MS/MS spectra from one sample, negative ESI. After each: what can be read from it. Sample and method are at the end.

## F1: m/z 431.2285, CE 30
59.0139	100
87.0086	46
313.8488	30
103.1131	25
Composition C21H35O9-; not identified further. A better scan would help confirm this. (p = 0.96). Elutes at 15.7 min.

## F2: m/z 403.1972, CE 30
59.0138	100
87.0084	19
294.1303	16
Assigned ions: 87.0084 C3H3O3-, 59.0138 C2H3O2-. Best ion formula, uncertain: C19H31O9-. (p = 0.64) The spectrum may be mixed. Elutes at 15.7 min.

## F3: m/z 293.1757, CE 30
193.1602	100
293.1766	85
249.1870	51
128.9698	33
Losses from the precursor: CO2 to 249.1870. C17H25O4-; most likely C17H26O4 as [M-H]-. No structure assigned. (p = 0.76). Elutes at 15.7 min.

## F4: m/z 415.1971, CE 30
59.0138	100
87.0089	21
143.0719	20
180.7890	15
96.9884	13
Fragment formulas: 87.0089 C3H3O3-, 59.0138 C2H3O2-. Best ion formula, uncertain: C20H31O9-. (p = 0.71) The spectrum may be mixed. Elutes at 15.7 min.

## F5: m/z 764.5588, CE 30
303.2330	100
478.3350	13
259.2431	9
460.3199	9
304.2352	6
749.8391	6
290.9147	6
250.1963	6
Fragments: 303.2330 C20H31O2-, 259.2431 C19H31-. Best ion formula, uncertain: C44H79NO7P-. Elutes at 15.7 min.

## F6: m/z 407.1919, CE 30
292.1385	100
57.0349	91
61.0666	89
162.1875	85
Best ion formula, uncertain: C18H31O10-. A better scan would help confirm this. Elutes at 15.7 min.

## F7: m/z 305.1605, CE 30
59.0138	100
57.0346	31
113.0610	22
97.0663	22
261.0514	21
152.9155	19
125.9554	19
Fragment formulas: 113.0610 C6H9O2-, 97.0663 C6H9O-, 59.0138 C2H3O2-, 57.0346 C3H5O-. Best ion formula, uncertain: C14H25O7-. (p = 0.57) The spectrum may be mixed. Elutes at 15.7 min.

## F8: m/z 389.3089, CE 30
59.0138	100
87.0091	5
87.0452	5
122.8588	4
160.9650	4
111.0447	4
Ranked ion formulas (unconfirmed): C22H45O3S- (70% of fragment height). The first would be C22H46O3S as [M-H]-. If C22H45O3S-: fragments: 87.0091 C3H3O3-, 59.0138 C2H3O2-. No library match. Elutes at 15.7 min.

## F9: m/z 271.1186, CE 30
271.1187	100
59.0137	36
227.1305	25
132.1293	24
Composition C13H19O6-; not identified further. A better scan would help confirm this. Elutes at 15.7 min.

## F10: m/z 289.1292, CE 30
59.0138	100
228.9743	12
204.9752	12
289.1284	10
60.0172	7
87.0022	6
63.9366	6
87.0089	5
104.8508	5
Best ion formula, uncertain: C13H21O7-. A better scan would help confirm this. (p = 0.88) The spectrum may be mixed. Elutes at 15.8 min.

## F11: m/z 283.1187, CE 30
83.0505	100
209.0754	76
Composition C14H19O6-; not identified further. A better scan would help confirm this. (p = 0.95) The spectrum may be mixed. Elutes at 15.8 min.

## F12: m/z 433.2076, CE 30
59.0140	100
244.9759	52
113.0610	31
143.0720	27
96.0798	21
Best ion formula, uncertain: C20H33O10-. (p = 0.64). Elutes at 15.8 min.

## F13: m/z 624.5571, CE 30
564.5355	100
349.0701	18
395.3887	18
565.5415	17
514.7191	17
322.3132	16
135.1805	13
Losses from the precursor: C2H4O2 to 564.5355. Assigned ions: 564.5355 C36H70NO3-, 395.3887 C26H51O2-. A weak lead: Cer 36:1;O2, C36H71NO3, [M+CH3COO]-. (p = 0.65). Elutes at 15.8 min.

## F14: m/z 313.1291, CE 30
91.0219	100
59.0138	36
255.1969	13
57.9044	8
Composition C15H21O7-; not identified further. Another ion of the same compound would help confirm this. Much of the strong signal is not assigned to this ion. The spectrum may be mixed. Elutes at 15.8 min.

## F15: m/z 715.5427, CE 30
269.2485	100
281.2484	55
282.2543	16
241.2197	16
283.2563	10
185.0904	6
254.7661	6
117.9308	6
Best ion formula, uncertain: C44H73O7-. What was isolated is the M+2 isotope of that ion. (p = 0.61). Elutes at 15.8 min.

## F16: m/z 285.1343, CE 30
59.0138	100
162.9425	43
Best ion formula, uncertain: C14H21O6-. A better scan would help confirm this. (p = 0.83) The spectrum may be mixed. Elutes at 15.8 min.

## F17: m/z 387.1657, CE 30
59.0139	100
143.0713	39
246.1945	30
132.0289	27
Best ion formula, uncertain: C18H27O9-. (p = 0.72) The spectrum may be mixed. Elutes at 15.8 min.

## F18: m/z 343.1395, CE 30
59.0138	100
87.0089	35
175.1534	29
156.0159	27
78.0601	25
Peaks explained: 87.0089 C3H3O3-, 59.0138 C2H3O2-. Best ion formula, uncertain: C16H23O8-. (p = 0.85) The spectrum may be mixed. Elutes at 15.8 min.

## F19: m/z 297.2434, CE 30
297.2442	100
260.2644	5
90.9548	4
Best ion formula, uncertain: C18H33O3-. A better scan would help confirm this. Elutes at 15.8 min.

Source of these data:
Organism: Caenorhabditis elegans
Instrument: Thermo Orbitrap ID-X Tribrid
Preparation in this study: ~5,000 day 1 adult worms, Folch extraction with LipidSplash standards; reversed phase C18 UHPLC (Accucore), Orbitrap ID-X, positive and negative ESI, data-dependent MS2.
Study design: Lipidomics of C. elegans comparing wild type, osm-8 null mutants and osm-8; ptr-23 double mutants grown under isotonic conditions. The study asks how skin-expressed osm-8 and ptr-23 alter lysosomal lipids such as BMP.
This injection: time: day 1 adult; method: negative mode lipidomics, C18; medium: NGM plates with OP50, 51 mM NaCl; genotype: osm-8(dr170) ptr-23(dr180) double mutant; material: whole worms (day 1 adults)
Project: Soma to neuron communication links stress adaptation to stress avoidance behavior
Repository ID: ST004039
